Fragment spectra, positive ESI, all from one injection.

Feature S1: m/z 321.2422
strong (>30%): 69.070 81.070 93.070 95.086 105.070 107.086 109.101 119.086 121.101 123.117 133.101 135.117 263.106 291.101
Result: Likely formula C20H32O3 ([M+H]+, ion C20H33O3+). RT 540 s.
Fragment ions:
- m/z 69.070 C5H9+
- m/z 81.070 C6H9+
- m/z 93.070 C7H9+
- m/z 95.086 C7H11+
- m/z 105.070 C8H9+
- m/z 107.086 C8H11+
- m/z 109.101 C8H13+
- m/z 119.086 C9H11+
- m/z 123.117 C9H15+

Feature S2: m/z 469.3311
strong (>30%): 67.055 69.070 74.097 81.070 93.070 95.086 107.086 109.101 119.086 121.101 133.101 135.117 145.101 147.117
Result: Likely formula C30H44O4 ([M+H]+, ion C30H45O4+). A better scan would help confirm this. RT 539 s.
Fragment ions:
- m/z 67.055 C5H7+
- m/z 69.070 C5H9+
- m/z 81.070 C6H9+
- m/z 93.070 C7H9+
- m/z 95.086 C7H11+
- m/z 107.086 C8H11+
- m/z 109.101 C8H13+
- m/z 119.086 C9H11+

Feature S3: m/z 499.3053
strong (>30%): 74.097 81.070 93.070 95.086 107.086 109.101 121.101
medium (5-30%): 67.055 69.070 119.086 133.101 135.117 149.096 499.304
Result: Ion formula probably C30H43O6+. RT 536 s.
Fragment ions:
- m/z 67.055 C5H7+
- m/z 69.070 C5H9+
- m/z 81.070 C6H9+
- m/z 93.070 C7H9+
- m/z 95.086 C7H11+
- m/z 107.086 C8H11+
- m/z 109.101 C8H13+
- m/z 119.086 C9H11+
- m/z 499.304 C30H43O6+ (precursor)

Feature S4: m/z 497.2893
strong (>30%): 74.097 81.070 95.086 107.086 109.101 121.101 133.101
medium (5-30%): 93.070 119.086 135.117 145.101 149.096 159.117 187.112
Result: Ion formula probably C30H41O6+. Another ion of the same compound would help confirm this. RT 513 s.
Fragment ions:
- m/z 81.070 C6H9+
- m/z 93.070 C7H9+
- m/z 95.086 C7H11+
- m/z 107.086 C8H11+
- m/z 109.101 C8H13+
- m/z 119.086 C9H11+
- m/z 187.112 C13H15O+

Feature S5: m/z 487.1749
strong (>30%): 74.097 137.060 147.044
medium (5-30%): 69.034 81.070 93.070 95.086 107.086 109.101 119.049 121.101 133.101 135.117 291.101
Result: Likely formula C29H26O7 ([M+H]+, ion C29H27O7+). RT 535 s.
Fragment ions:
- m/z 69.034 C4H5O+
- m/z 81.070 C6H9+
- m/z 93.070 C7H9+
- m/z 95.086 C7H11+
- m/z 107.086 C8H11+
- m/z 109.101 C8H13+
- m/z 119.049 C8H7O+
- m/z 137.060 C8H9O2+
- m/z 147.044 C9H7O2+
- m/z 291.101 C19H15O3+

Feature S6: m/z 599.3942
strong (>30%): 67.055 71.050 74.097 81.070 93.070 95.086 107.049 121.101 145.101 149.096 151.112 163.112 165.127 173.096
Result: Ion formula probably C36H55O7+. Another ion of the same compound would help confirm this. RT 528 s.
Fragment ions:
- m/z 67.055 C5H7+
- m/z 71.050 C4H7O+
- m/z 81.070 C6H9+
- m/z 93.070 C7H9+
- m/z 95.086 C7H11+
- m/z 107.049 C7H7O+
- m/z 151.112 C10H15O+
- m/z 163.112 C11H15O+
- m/z 165.127 C11H17O+
- m/z 173.096 C12H13O+

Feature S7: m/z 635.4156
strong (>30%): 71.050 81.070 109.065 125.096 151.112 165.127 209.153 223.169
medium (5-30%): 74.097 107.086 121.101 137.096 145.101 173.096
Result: Likely formula C36H58O9 ([M+H]+, ion C36H59O9+). RT 527 s.
Fragment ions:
- m/z 71.050 C4H7O+
- m/z 81.070 C6H9+
- m/z 107.086 C8H11+
- m/z 109.065 C7H9O+
- m/z 125.096 C8H13O+
- m/z 137.096 C9H13O+
- m/z 151.112 C10H15O+
- m/z 165.127 C11H17O+
- m/z 173.096 C12H13O+
- m/z 209.153 C13H21O2+
- m/z 223.169 C14H23O2+

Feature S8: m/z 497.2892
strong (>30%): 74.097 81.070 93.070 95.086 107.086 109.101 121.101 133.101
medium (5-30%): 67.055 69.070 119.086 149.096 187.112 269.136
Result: Ion formula probably C30H41O6+. Another ion of the same compound would help confirm this. RT 537 s.
Fragment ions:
- m/z 67.055 C5H7+
- m/z 69.070 C5H9+
- m/z 81.070 C6H9+
- m/z 93.070 C7H9+
- m/z 95.086 C7H11+
- m/z 107.086 C8H11+
- m/z 109.101 C8H13+
- m/z 119.086 C9H11+
- m/z 187.112 C13H15O+

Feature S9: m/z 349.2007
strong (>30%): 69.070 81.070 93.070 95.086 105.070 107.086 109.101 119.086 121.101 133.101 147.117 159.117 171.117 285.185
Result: Likely formula C20H28O5 ([M+H]+, ion C20H29O5+). RT 535 s.
Fragment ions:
- m/z 69.070 C5H9+
- m/z 81.070 C6H9+
- m/z 93.070 C7H9+
- m/z 95.086 C7H11+
- m/z 105.070 C8H9+
- m/z 107.086 C8H11+
- m/z 109.101 C8H13+
- m/z 119.086 C9H11+
- m/z 285.185 C19H25O2+

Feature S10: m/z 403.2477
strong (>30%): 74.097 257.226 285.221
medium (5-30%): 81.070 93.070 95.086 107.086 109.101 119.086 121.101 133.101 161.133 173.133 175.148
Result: Ion formula C24H35O5+; adduct and structure open. RT 535 s.
Fragment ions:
- m/z 81.070 C6H9+
- m/z 93.070 C7H9+
- m/z 95.086 C7H11+
- m/z 107.086 C8H11+
- m/z 109.101 C8H13+
- m/z 119.086 C9H11+
- m/z 161.133 C12H17+
- m/z 175.148 C13H19+
- m/z 257.226 C19H29+
- m/z 285.221 C20H29O+

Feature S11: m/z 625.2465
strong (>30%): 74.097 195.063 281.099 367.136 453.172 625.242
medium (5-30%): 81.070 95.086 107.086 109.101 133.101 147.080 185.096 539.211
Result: Small ions: 109.101 C8H13+, 107.086 C8H11+, 95.086 C7H11+, 81.070 C6H9+, 74.097 C4H12N+. RT 524 s.

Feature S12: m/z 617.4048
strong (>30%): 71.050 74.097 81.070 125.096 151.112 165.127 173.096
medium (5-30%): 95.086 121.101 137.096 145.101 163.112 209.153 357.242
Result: Ion formula probably C36H57O8+. RT 528 s.
Fragment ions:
- m/z 71.050 C4H7O+
- m/z 81.070 C6H9+
- m/z 95.086 C7H11+
- m/z 125.096 C8H13O+
- m/z 137.096 C9H13O+
- m/z 151.112 C10H15O+
- m/z 163.112 C11H15O+
- m/z 165.127 C11H17O+
- m/z 173.096 C12H13O+
- m/z 357.242 C23H33O3+

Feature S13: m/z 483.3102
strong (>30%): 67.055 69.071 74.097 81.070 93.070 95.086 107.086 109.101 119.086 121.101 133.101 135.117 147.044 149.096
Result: Ion formula probably C30H43O5+. Another ion of the same compound would help confirm this. RT 514 s.
Fragment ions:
- m/z 67.055 C5H7+
- m/z 69.071 C5H9+
- m/z 81.070 C6H9+
- m/z 93.070 C7H9+
- m/z 95.086 C7H11+
- m/z 107.086 C8H11+
- m/z 109.101 C8H13+
- m/z 119.086 C9H11+
- m/z 147.044 C9H7O2+

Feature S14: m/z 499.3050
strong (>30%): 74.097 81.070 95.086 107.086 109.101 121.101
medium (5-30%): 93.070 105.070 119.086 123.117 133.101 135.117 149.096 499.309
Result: Ion formula probably C30H43O6+. RT 521 s.
Fragment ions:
- m/z 81.070 C6H9+
- m/z 93.070 C7H9+
- m/z 95.086 C7H11+
- m/z 105.070 C8H9+
- m/z 107.086 C8H11+
- m/z 109.101 C8H13+
- m/z 119.086 C9H11+
- m/z 123.117 C9H15+
- m/z 499.309 C30H43O6+ (precursor)

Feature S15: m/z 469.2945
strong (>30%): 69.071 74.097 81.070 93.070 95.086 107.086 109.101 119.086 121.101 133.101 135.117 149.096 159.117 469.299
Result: Small ions: 119.086 C9H11+, 109.101 C8H13+, 107.086 C8H11+, 95.086 C7H11+, 93.070 C7H9+, 81.070 C6H9+. RT 512 s.

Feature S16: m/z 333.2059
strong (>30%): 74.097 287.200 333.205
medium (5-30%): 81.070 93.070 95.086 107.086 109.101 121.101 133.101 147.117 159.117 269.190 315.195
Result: Likely formula C20H28O4 ([M+H]+, ion C20H29O4+). RT 512 s.
Fragment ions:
- m/z 81.070 C6H9+
- m/z 93.070 C7H9+
- m/z 95.086 C7H11+
- m/z 107.086 C8H11+
- m/z 109.101 C8H13+
- m/z 269.190 C19H25O+
- m/z 287.200 C19H27O2+
- m/z 315.195 C20H27O3+
- m/z 333.205 C20H29O4+ (precursor)

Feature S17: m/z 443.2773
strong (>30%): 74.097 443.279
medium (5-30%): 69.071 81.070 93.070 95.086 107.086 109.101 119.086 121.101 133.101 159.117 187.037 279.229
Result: Likely formula C25H40O5 ([M+Na]+, ion C25H40NaO5+). RT 514 s.
Fragment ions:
- m/z 69.071 C5H9+
- m/z 81.070 C6H9+
- m/z 93.070 C7H9+
- m/z 95.086 C7H11+
- m/z 107.086 C8H11+
- m/z 109.101 C8H13+
- m/z 119.086 C9H11+
- m/z 187.037 C9H8NaO3+
- m/z 279.229 C16H32NaO2+
- m/z 443.279 C25H40NaO5+ (precursor)

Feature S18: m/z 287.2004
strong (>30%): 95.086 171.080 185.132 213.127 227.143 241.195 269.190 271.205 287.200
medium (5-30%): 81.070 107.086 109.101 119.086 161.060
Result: Likely formula C19H26O2 ([M+H]+, ion C19H27O2+). RT 528 s.
Fragment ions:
- m/z 81.070 C6H9+
- m/z 95.086 C7H11+
- m/z 107.086 C8H11+
- m/z 109.101 C8H13+
- m/z 119.086 C9H11+
- m/z 161.060 C10H9O2+
- m/z 171.080 C12H11O+
- m/z 185.132 C14H17+
- m/z 213.127 C15H17O+
- m/z 227.143 C16H19O+
- m/z 241.195 C18H25+
- m/z 269.190 C19H25O+
- m/z 287.200 C19H27O2+ (precursor)

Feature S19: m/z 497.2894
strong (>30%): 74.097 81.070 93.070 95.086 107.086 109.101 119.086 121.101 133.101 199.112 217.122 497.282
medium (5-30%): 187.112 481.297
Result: Small ions: 119.086 C9H11+, 109.101 C8H13+, 107.086 C8H11+, 95.086 C7H11+, 93.070 C7H9+. RT 524 s.

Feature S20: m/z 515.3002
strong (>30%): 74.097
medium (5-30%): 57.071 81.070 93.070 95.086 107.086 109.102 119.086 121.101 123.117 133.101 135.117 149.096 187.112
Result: Ion formula probably C30H43O7+. RT 513 s.
Fragment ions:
- m/z 57.071 C4H9+
- m/z 81.070 C6H9+
- m/z 93.070 C7H9+
- m/z 95.086 C7H11+
- m/z 107.086 C8H11+
- m/z 109.102 C8H13+
- m/z 119.086 C9H11+
- m/z 123.117 C9H15+
- m/z 187.112 C13H15O+

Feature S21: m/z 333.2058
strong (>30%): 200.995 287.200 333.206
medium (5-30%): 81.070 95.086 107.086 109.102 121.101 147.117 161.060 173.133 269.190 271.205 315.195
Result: Likely formula C20H28O4 ([M+H]+, ion C20H29O4+). RT 521 s.
Fragment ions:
- m/z 81.070 C6H9+
- m/z 95.086 C7H11+
- m/z 107.086 C8H11+
- m/z 109.102 C8H13+
- m/z 161.060 C10H9O2+
- m/z 269.190 C19H25O+
- m/z 287.200 C19H27O2+
- m/z 315.195 C20H27O3+
- m/z 333.206 C20H29O4+ (precursor)

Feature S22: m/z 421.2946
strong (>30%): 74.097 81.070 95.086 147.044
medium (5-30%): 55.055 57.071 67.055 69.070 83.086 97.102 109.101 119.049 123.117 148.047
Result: [M+H]+ of C25H40O5; a weak lead is O=C(C=Cc1ccc(O)cc1)OC(CCCCCCO)CCCCCCCCCO or something close to it. RT 522 s.
Fragment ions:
- m/z 55.055 C4H7+
- m/z 57.071 C4H9+
- m/z 67.055 C5H7+
- m/z 69.070 C5H9+
- m/z 81.070 C6H9+
- m/z 83.086 C6H11+
- m/z 95.086 C7H11+
- m/z 97.102 C7H13+
- m/z 109.101 C8H13+
- m/z 119.049 C8H7O+
- m/z 123.117 C9H15+
- m/z 147.044 C9H7O2+
Ranked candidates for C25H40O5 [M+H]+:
- O=C(C=Cc1ccc(O)cc1)OC(CCCCCCO)CCCCCCCCCO 32%
- something else 68%

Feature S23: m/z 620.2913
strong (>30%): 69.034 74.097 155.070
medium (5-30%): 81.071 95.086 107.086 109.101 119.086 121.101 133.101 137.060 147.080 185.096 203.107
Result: Small ions: 155.070 C8H11O3+, 137.060 C8H9O2+, 119.086 C9H11+, 109.101 C8H13+, 107.086 C8H11+, 95.086 C7H11+. RT 525 s.

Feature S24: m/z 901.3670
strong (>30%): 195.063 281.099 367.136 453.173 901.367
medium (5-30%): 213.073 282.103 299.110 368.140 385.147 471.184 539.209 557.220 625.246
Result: [M+Na]+ of C40H62O21, probably CC(O)CC(=O)OC(C)CC(=O)OC(C)CC(=O)OC(C)CC(=O)OC(C)CC(=O)OC(C)CC(=O)OC(C)CC(=O)OC(C)CC(=O)OC(C)CC(=O)OC(C)CC(=O)O. Likely class: Carboxylic acids and derivatives. RT 516 s.
Fragment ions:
- m/z 195.063 C8H12NaO4+
- m/z 213.073 C8H14NaO5+
- m/z 281.099 C12H18NaO6+
- m/z 299.110 C12H20NaO7+
- m/z 367.136 C16H24NaO8+
- m/z 385.147 C16H26NaO9+
- m/z 453.173 C20H30NaO10+
- m/z 471.184 C20H32NaO11+
- m/z 539.209 C24H36NaO12+
- m/z 557.220 C24H38NaO13+
- m/z 625.246 C28H42NaO14+
- m/z 901.367 C40H62NaO21+ (precursor)
Ranked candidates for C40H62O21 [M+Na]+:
- CC(O)CC(=O)OC(C)CC(=O)OC(C)CC(=O)OC(C)CC(=O)OC(C)CC(=O)OC(C)CC(=O)OC(C)CC(=O)OC(C)CC(=O)OC(C)CC(=O)OC(C)CC(=O)O 76%
- something else 24%

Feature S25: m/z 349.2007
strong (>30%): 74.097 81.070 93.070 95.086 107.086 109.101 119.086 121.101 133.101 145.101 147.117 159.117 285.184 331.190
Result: Likely formula C20H28O5 ([M+H]+, ion C20H29O5+). RT 527 s.
Fragment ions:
- m/z 81.070 C6H9+
- m/z 93.070 C7H9+
- m/z 95.086 C7H11+
- m/z 107.086 C8H11+
- m/z 109.101 C8H13+
- m/z 119.086 C9H11+
- m/z 285.184 C19H25O2+
- m/z 331.190 C20H27O4+

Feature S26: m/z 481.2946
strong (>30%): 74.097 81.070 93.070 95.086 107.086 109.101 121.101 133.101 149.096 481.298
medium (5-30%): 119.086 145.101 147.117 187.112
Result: Small ions: 119.086 C9H11+, 109.101 C8H13+, 107.086 C8H11+, 95.086 C7H11+, 93.070 C7H9+, 81.070 C6H9+. RT 524 s.

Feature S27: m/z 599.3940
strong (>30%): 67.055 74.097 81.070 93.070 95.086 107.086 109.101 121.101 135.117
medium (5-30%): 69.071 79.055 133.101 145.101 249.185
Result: Ion formula probably C36H55O7+. Another ion of the same compound would help confirm this. RT 510 s.
Fragment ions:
- m/z 67.055 C5H7+
- m/z 69.071 C5H9+
- m/z 79.055 C6H7+
- m/z 81.070 C6H9+
- m/z 93.070 C7H9+
- m/z 95.086 C7H11+
- m/z 107.086 C8H11+
- m/z 109.101 C8H13+
- m/z 249.185 C16H25O2+

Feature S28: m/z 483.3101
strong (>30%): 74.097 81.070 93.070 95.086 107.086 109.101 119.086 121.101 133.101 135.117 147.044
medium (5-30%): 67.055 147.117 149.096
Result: Ion formula probably C30H43O5+. Another ion of the same compound would help confirm this. RT 539 s.
Fragment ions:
- m/z 67.055 C5H7+
- m/z 81.070 C6H9+
- m/z 93.070 C7H9+
- m/z 95.086 C7H11+
- m/z 107.086 C8H11+
- m/z 109.101 C8H13+
- m/z 119.086 C9H11+
- m/z 147.044 C9H7O2+

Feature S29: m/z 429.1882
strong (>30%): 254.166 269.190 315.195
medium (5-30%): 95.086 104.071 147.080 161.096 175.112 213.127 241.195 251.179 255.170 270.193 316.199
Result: Ion formula probably C22H30NaO7+. Another ion of the same compound would help confirm this. RT 533 s.
Fragment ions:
- m/z 95.086 C7H11+
- m/z 161.096 C11H13O+
- m/z 175.112 C12H15O+
- m/z 213.127 C15H17O+
- m/z 241.195 C18H25+
- m/z 251.179 C19H23+
- m/z 254.166 C18H22O+•
- m/z 269.190 C19H25O+
- m/z 315.195 C20H27O3+

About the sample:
Source given for the study: environmental samples
MS platform: Q Exactive HF
Preparation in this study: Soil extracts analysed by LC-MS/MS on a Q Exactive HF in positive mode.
Setting: forest
Method: positive mode LC-MS/MS, Q Exactive HF
Material: forest soil
Study: Tuebingen Forest Soil Meta-Metabolome
MassIVE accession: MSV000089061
